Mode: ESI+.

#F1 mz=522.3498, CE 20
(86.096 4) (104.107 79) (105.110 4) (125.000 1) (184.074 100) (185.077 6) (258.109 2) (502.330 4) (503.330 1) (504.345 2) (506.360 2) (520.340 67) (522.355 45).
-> The ion is C26H53NO7P+. Class: Glycerophospholipids. This scan alone may not settle the call. Confidence 0.95. Elutes at 6.3 min.
Peak assignments: 522.355: C26H53NO7P+ precursor | 184.074: C5H15NO4P+ | 104.107: C5H14NO+ | 86.096: C5H12N+

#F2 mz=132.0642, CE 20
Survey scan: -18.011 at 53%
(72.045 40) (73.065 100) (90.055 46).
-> C5H10NO3+; most likely C5H9NO3 as [M+H]+. No structure assigned. Class: Carboxylic acids and derivatives. Confidence 0.96. Elutes at 6.3 min.
Peak assignments: 90.055: C3H8NO2+ loss of C2H2O | 73.065: C4H9O+ loss of CHNO2 | 72.045: C3H6NO+ loss of C2H4O2
Ranked candidates for C5H9NO3 [M+H]+: N-Acetyl-beta-alanine, CC(=O)NCCC(=O)O (0.08) | N-acetylalanine, CC(=O)NC(C)C(=O)O (0.04) | something else (0.88)

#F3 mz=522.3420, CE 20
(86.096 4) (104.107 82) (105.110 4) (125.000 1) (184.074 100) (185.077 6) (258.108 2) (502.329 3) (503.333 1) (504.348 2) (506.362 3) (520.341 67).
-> Tentative composition C26H51NO7P+. The selected precursor is its M+2 isotope peak. Confidence 0.53. Elutes at 6.4 min.

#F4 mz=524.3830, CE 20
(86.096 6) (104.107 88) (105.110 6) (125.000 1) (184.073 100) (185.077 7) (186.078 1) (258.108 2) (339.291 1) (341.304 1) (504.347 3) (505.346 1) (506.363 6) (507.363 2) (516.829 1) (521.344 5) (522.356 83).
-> Small ions: 104.107 C5H14NO+, 86.096 C5H12N+. Commonly read as 104.107 (choline), though other structures fit. Formula: undetermined. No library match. Elutes at 6.5 min.

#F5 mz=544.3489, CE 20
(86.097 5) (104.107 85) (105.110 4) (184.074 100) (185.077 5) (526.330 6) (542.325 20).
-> Small ions: 104.107 C5H14NO+, 86.097 C5H12N+. Commonly read as 104.107 (choline), though other structures fit. Formula: undetermined. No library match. Elutes at 6.5 min.

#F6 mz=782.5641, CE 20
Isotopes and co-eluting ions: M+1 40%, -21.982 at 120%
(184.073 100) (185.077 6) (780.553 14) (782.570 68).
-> Tentative composition C44H81NO8P+. Confidence 0.57. Elutes at 6.5 min.
Peak assignments: 782.570: C44H81NO8P+ precursor | 184.073: C5H15NO4P+

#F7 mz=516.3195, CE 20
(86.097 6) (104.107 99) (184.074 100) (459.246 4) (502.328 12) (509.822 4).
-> Small ions: 104.107 C5H14NO+, 86.097 C5H12N+. Commonly read as 104.107 (choline), though other structures fit. Formula: undetermined. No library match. Elutes at 6.6 min.

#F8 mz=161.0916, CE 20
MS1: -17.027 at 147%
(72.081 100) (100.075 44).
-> The ion is C6H13N2O3+. This ion alone may not settle the call. Confidence 0.91. Elutes at 6.6 min.
Peak assignments: 100.075: C5H10NO+ loss of CH3NO2 | 72.081: C4H10N+ loss of C2H3NO3

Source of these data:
Sample origin: Homo sapiens
MS platform: Bruker Impact II QqTOF
Study design: Serum metabolomics of adults with NAFLD-related cirrhosis, grouped as compensated or decompensated at baseline. The study asks whether serum metabolic signatures support gut microbial signatures of hepatic decompensation.
Run details: material: serum; clinical group: compensated NAFLD-related cirrhosis; method: HILIC; SeQuant ZIC-pHILIC Column; Bruker Impact II QqTOF; chromatography: HILIC; SeQuant ZIC-pHILIC Column
Study: Cirrhosis-related metabolomics study
